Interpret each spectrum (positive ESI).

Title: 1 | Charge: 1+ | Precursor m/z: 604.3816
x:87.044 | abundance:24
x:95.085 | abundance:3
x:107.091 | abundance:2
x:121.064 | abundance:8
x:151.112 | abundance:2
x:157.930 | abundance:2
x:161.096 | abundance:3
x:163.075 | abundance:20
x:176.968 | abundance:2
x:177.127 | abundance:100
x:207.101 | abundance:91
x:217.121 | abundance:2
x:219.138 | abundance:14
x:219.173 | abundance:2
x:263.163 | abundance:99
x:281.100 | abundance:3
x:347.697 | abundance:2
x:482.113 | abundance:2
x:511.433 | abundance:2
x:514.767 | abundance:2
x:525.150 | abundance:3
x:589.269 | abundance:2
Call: [M+NH4]+ of C34H50O8, probably Cc1cc(CCC(=O)OCCOCCOCCOC(=O)CCc2cc(C)c(O)c(C(C)(C)C)c2)cc(C(C)(C)C)c1O. Estimated probability 0.83. Eluted at 20.7 min.
Structure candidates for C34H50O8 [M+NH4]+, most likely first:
  Cc1cc(CCC(=O)OCCOCCOCCOC(=O)CCc2cc(C)c(O)c(C(C)(C)C)c2)cc(C(C)(C)C)c1O: 0.83
  none of these: 0.17

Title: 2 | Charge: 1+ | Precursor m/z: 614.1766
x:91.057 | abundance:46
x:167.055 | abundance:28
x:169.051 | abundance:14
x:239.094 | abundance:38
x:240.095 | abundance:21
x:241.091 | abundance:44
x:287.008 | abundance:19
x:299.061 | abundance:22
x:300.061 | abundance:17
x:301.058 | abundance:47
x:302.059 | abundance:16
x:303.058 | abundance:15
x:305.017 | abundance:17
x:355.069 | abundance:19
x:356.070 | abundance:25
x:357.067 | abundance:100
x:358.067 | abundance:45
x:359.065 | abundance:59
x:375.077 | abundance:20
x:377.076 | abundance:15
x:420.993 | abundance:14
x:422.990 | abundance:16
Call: No annotation. Eluted at 21.7 min.

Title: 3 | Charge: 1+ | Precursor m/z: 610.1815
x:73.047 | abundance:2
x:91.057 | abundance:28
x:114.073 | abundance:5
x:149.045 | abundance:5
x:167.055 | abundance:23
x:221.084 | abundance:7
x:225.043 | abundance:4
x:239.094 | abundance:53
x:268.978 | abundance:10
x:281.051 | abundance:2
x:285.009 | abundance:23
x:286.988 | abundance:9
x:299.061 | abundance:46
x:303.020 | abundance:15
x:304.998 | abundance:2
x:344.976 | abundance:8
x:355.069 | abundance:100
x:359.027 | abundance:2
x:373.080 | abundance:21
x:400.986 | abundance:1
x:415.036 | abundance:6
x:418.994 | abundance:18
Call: Likely siloxane background ion. Estimated probability 0.95. Eluted at 21.8 min.

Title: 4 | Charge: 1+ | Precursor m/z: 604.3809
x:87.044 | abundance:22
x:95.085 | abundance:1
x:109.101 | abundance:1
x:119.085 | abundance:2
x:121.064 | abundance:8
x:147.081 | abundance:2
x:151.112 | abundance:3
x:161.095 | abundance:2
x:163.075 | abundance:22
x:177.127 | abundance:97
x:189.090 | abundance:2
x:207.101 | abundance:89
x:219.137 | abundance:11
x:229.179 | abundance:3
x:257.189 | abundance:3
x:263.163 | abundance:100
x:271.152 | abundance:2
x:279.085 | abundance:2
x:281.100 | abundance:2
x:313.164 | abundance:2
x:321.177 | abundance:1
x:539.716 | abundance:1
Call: [M+NH4]+ of C34H50O8, probably Cc1cc(CCC(=O)OCCOCCOCCOC(=O)CCc2cc(C)c(O)c(C(C)(C)C)c2)cc(C(C)(C)C)c1O. Estimated probability 0.83. Eluted at 21.4 min.
Structure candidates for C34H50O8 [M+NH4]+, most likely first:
  Cc1cc(CCC(=O)OCCOCCOCCOC(=O)CCc2cc(C)c(O)c(C(C)(C)C)c2)cc(C(C)(C)C)c1O: 0.83
  none of these: 0.17

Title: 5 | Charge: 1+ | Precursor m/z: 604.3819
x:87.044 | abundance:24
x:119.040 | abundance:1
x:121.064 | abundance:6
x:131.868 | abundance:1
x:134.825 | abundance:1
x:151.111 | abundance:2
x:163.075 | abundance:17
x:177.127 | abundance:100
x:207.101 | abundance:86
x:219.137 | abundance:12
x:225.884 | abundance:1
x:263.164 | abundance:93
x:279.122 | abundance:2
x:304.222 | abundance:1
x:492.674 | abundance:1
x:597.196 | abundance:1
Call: [M+NH4]+ of C34H50O8, probably Cc1cc(CCC(=O)OCCOCCOCCOC(=O)CCc2cc(C)c(O)c(C(C)(C)C)c2)cc(C(C)(C)C)c1O. Class: Benzene and substituted derivatives. Estimated probability 0.84. Eluted at 21.9 min.
Structure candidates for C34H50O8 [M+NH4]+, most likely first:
  Cc1cc(CCC(=O)OCCOCCOCCOC(=O)CCc2cc(C)c(O)c(C(C)(C)C)c2)cc(C(C)(C)C)c1O: 0.84
  none of these: 0.16

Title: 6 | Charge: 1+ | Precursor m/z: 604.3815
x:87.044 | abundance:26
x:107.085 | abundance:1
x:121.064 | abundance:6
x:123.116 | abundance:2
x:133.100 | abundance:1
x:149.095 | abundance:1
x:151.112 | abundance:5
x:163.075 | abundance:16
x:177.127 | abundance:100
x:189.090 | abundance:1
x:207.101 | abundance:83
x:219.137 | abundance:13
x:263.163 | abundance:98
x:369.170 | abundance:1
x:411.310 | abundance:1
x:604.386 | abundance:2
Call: [M+NH4]+ of C34H50O8, probably Cc1cc(CCC(=O)OCCOCCOCCOC(=O)CCc2cc(C)c(O)c(C(C)(C)C)c2)cc(C(C)(C)C)c1O. Estimated probability 0.84. Eluted at 21.6 min.
Structure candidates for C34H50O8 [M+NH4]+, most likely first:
  Cc1cc(CCC(=O)OCCOCCOCCOC(=O)CCc2cc(C)c(O)c(C(C)(C)C)c2)cc(C(C)(C)C)c1O: 0.84
  none of these: 0.16

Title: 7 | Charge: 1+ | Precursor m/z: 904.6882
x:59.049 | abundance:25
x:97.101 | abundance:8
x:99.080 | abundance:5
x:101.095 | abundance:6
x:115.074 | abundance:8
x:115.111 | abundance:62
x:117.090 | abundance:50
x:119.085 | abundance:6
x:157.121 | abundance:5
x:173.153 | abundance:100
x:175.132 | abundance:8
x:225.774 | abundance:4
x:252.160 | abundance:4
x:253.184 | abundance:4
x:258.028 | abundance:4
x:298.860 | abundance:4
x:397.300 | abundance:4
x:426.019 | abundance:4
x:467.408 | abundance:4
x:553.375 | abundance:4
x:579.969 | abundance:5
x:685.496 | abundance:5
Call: Tentative composition C46H98NO15+. Estimated probability 0.61. Eluted at 21.3 min.
Structure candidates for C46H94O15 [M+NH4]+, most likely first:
  CCCCOCC(C)OCC(C)OCC(C)OCC(C)OCC(C)OCC(C)OCC(C)OCC(C)OCC(C)OCC(C)OCC(C)OCC(C)OCC(C)OCC(C)O: 0.38
  CCCCOC(C)COC(C)COC(C)COC(C)COC(C)COC(C)COC(C)COC(C)COC(C)COC(C)COC(C)COC(C)COC(C)COC(C)CO: 0.11
  none of these: 0.51

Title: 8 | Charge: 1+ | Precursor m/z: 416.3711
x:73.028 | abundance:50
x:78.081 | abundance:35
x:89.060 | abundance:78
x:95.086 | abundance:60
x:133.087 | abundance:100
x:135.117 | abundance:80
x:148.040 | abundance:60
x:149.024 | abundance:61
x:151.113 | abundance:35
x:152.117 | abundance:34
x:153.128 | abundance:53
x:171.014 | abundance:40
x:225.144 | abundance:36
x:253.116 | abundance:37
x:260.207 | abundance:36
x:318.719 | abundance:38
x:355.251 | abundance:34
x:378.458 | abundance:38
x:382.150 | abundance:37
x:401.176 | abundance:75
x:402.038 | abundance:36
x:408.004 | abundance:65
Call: Tentative composition C24H50NO4+. Eluted at 21.2 min.

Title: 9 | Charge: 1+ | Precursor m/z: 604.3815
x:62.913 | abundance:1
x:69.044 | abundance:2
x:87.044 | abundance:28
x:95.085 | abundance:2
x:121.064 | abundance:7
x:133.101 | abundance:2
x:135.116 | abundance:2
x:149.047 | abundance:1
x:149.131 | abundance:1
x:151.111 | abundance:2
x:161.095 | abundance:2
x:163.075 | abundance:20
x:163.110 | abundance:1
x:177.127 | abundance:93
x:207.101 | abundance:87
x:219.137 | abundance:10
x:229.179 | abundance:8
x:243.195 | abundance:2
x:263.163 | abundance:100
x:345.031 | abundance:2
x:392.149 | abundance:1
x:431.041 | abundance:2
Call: [M+NH4]+ of C34H50O8, probably Cc1cc(CCC(=O)OCCOCCOCCOC(=O)CCc2cc(C)c(O)c(C(C)(C)C)c2)cc(C(C)(C)C)c1O. Estimated probability 0.83. Eluted at 21.0 min.
Structure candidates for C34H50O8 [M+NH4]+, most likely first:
  Cc1cc(CCC(=O)OCCOCCOCCOC(=O)CCc2cc(C)c(O)c(C(C)(C)C)c2)cc(C(C)(C)C)c1O: 0.83
  none of these: 0.17

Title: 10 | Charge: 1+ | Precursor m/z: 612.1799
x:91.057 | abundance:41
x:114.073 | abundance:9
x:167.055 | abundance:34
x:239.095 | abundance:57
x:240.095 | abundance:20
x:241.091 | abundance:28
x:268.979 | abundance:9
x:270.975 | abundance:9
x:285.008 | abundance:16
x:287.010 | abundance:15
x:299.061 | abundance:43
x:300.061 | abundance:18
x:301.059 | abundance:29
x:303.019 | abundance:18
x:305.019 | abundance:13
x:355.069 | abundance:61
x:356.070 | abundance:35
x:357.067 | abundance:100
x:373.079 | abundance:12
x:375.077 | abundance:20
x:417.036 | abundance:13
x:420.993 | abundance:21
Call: Unknown. Eluted at 21.8 min.

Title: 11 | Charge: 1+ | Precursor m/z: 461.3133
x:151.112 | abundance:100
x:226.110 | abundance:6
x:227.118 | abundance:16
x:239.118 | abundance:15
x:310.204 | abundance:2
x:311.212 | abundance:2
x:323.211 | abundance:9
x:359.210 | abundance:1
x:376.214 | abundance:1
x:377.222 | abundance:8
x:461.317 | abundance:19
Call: Fragments with one fitting formula: 151.112 C10H15O+. Candidate ion formulas, none certain: C30H41N2O2+, score 0.54. The first would be C30H40N2O2 as [M+H]+. Eluted at 21.3 min.

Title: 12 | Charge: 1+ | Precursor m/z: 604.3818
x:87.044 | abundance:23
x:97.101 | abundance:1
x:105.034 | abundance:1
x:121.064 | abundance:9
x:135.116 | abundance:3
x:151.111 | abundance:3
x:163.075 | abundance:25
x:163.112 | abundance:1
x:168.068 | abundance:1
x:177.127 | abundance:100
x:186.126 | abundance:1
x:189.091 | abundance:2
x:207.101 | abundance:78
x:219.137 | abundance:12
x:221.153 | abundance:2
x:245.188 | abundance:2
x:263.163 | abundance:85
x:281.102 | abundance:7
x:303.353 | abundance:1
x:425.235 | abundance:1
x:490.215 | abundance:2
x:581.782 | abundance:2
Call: [M+NH4]+ of C34H50O8, probably Cc1cc(CCC(=O)OCCOCCOCCOC(=O)CCc2cc(C)c(O)c(C(C)(C)C)c2)cc(C(C)(C)C)c1O. Class: Benzene and substituted derivatives. Estimated probability 0.83. Eluted at 21.3 min.
Structure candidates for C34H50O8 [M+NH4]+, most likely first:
  Cc1cc(CCC(=O)OCCOCCOCCOC(=O)CCc2cc(C)c(O)c(C(C)(C)C)c2)cc(C(C)(C)C)c1O: 0.83
  none of these: 0.17

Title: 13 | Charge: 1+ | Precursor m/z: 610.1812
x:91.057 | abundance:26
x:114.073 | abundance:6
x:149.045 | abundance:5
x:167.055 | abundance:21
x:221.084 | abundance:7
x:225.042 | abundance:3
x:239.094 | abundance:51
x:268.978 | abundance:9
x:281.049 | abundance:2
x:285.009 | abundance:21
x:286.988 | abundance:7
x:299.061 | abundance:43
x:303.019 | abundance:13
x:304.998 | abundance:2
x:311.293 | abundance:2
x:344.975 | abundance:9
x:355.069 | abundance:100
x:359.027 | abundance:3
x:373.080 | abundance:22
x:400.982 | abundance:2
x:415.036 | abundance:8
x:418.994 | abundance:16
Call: Likely siloxane background ion. Estimated probability 0.95. Eluted at 21.6 min.

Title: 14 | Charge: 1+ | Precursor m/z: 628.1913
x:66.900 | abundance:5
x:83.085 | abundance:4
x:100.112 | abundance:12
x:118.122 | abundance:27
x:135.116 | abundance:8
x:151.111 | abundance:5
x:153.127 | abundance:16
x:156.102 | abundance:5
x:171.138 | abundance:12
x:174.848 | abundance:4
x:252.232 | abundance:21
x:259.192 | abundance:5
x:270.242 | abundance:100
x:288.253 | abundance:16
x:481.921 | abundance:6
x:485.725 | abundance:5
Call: Likely siloxane background ion. This scan alone may not settle the call. Estimated probability 0.93. Eluted at 21.7 min.

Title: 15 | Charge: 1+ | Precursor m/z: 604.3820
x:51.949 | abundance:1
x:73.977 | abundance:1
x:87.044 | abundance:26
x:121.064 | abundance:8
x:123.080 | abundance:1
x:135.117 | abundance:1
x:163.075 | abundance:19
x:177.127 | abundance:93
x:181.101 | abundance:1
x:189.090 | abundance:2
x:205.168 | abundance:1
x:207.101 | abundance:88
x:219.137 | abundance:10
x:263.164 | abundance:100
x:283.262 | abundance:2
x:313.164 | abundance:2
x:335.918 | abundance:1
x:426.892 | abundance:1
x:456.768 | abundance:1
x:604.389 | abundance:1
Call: [M+NH4]+ of C34H50O8, probably Cc1cc(CCC(=O)OCCOCCOCCOC(=O)CCc2cc(C)c(O)c(C(C)(C)C)c2)cc(C(C)(C)C)c1O. Estimated probability 0.84. Eluted at 21.9 min.
Structure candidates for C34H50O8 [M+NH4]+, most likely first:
  Cc1cc(CCC(=O)OCCOCCOCCOC(=O)CCc2cc(C)c(O)c(C(C)(C)C)c2)cc(C(C)(C)C)c1O: 0.84
  none of these: 0.16

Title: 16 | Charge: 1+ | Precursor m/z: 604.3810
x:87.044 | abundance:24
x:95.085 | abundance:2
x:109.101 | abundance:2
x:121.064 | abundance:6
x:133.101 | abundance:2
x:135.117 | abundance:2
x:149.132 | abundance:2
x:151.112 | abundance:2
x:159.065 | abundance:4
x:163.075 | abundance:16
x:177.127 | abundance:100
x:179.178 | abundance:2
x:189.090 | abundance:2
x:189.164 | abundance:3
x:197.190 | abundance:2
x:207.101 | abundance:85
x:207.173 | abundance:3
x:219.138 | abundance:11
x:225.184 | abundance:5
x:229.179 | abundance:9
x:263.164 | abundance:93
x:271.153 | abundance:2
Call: [M+NH4]+ of C34H50O8, probably Cc1cc(CCC(=O)OCCOCCOCCOC(=O)CCc2cc(C)c(O)c(C(C)(C)C)c2)cc(C(C)(C)C)c1O. Estimated probability 0.83. Eluted at 21.2 min.
Structure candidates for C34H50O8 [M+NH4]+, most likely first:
  Cc1cc(CCC(=O)OCCOCCOCCOC(=O)CCc2cc(C)c(O)c(C(C)(C)C)c2)cc(C(C)(C)C)c1O: 0.83
  none of these: 0.17

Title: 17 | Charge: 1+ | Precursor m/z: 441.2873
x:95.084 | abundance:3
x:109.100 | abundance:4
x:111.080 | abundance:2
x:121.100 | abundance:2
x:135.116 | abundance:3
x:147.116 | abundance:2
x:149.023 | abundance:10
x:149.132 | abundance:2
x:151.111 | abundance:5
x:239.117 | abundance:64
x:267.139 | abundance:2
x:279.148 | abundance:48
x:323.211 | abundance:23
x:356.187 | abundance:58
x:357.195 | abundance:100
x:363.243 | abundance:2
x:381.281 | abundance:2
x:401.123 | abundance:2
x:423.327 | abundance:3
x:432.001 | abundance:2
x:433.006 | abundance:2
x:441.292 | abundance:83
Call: Candidate ion formulas, none certain: C30H37N2O+, score 0.32; C26H43NaO2P+, score 0.19; C22H41N4O3S+, score 0.10. Eluted at 20.8 min.

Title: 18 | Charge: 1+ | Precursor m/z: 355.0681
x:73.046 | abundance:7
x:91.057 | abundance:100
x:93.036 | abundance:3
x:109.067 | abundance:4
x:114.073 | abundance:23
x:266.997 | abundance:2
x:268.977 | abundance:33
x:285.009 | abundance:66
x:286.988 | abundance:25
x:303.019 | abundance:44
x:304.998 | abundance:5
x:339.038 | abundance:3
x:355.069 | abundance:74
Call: Likely siloxane background ion. This scan alone may not settle the call. Estimated probability 0.93. Eluted at 20.9 min.

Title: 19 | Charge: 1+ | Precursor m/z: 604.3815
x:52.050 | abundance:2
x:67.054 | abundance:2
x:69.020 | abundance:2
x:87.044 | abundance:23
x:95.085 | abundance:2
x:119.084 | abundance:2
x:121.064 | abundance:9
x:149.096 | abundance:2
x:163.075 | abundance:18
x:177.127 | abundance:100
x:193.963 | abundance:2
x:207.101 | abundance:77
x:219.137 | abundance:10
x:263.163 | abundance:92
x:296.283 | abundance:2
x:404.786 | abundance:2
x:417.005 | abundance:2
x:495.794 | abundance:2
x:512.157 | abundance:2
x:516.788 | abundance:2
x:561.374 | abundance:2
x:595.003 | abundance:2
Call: [M+NH4]+ of C34H50O8, probably Cc1cc(CCC(=O)OCCOCCOCCOC(=O)CCc2cc(C)c(O)c(C(C)(C)C)c2)cc(C(C)(C)C)c1O. Estimated probability 0.83. Eluted at 20.7 min.
Structure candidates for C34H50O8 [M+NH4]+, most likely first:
  Cc1cc(CCC(=O)OCCOCCOCCOC(=O)CCc2cc(C)c(O)c(C(C)(C)C)c2)cc(C(C)(C)C)c1O: 0.83
  none of these: 0.17

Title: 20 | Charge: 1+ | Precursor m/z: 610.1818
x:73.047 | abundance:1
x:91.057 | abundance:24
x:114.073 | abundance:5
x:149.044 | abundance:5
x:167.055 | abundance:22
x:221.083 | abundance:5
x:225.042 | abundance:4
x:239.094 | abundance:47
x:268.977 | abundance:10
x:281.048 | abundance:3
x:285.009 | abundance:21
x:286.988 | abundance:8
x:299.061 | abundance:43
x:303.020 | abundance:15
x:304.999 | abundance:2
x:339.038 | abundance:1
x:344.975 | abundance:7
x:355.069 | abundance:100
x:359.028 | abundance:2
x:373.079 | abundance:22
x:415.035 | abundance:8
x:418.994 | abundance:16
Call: Likely siloxane background ion. Estimated probability 0.95. Eluted at 21.8 min.

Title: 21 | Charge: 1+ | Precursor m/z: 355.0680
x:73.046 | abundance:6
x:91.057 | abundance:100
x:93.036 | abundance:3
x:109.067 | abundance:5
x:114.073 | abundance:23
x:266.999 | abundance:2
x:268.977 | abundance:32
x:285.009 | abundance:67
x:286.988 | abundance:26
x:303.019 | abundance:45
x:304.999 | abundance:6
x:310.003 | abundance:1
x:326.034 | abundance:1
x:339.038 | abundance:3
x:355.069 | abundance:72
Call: Likely siloxane background ion. This scan alone may not settle the call. Estimated probability 0.93. Eluted at 20.9 min.

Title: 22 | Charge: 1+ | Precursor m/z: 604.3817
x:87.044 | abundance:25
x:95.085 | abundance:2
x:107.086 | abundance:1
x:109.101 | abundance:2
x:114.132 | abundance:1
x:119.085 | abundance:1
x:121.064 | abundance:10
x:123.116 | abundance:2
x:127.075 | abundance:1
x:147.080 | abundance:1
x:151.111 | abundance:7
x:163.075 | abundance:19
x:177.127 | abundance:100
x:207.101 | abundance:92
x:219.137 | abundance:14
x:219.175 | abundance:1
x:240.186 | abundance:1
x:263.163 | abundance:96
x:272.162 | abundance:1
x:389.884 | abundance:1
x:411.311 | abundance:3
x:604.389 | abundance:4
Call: [M+NH4]+ of C34H50O8, probably Cc1cc(CCC(=O)OCCOCCOCCOC(=O)CCc2cc(C)c(O)c(C(C)(C)C)c2)cc(C(C)(C)C)c1O. Estimated probability 0.84. Eluted at 21.6 min.
Structure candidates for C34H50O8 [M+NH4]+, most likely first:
  Cc1cc(CCC(=O)OCCOCCOCCOC(=O)CCc2cc(C)c(O)c(C(C)(C)C)c2)cc(C(C)(C)C)c1O: 0.84
  none of these: 0.16

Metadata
Source given for the study: environmental samples
Mass spectrometer: LTQ Orbitrap Elite
Sample: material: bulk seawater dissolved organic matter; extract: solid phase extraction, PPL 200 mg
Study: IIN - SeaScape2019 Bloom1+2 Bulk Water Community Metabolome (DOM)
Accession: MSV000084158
